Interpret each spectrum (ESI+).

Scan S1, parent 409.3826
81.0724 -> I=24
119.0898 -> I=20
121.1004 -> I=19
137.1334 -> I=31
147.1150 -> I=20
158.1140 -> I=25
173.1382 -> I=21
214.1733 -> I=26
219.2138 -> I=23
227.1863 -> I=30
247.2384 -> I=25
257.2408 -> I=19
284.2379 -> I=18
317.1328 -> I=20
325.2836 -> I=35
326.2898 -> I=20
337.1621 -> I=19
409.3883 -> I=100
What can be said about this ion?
Small ions: 173.1382 C7H17N4O+, 137.1334 C10H17+. Observed at 8.9 min.

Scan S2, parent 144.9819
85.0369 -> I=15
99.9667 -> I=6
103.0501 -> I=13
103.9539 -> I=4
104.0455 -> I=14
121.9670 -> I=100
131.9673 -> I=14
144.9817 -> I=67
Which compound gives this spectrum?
Ion formula probably C5H2N2NaS+. This scan alone may not settle the call. Much of the strong signal is not assigned to this ion. Observed at 9.4 min.

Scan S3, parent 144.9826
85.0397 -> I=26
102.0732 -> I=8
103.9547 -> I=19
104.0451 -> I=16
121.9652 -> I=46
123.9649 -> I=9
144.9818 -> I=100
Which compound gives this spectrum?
Reads as inorganic or metal-containing ion. Estimated probability 0.80. Observed at 9.6 min.

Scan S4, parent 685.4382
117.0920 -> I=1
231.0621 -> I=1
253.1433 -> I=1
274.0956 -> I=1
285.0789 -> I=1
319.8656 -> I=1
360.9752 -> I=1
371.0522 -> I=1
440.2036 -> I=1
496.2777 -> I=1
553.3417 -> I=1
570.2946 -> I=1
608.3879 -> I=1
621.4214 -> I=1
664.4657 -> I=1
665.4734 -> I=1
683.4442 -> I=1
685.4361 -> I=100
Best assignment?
Ion formula probably C42H63NaO4P+. Another ion of the same compound would help confirm this. Observed at 9.8 min.

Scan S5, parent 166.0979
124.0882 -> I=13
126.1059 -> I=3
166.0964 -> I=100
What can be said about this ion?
Ion formula probably C8H12N3O+. This scan alone may not settle the call. Observed at 9.9 min.

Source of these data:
Sample origin: Homo sapiens
MS platform: maXis
Preparation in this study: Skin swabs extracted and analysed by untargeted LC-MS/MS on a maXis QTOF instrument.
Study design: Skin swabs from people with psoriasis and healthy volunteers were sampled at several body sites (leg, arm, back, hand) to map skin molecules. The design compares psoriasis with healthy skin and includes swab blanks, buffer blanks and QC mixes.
Clinical group: psoriasis
Material: skin swab
Study: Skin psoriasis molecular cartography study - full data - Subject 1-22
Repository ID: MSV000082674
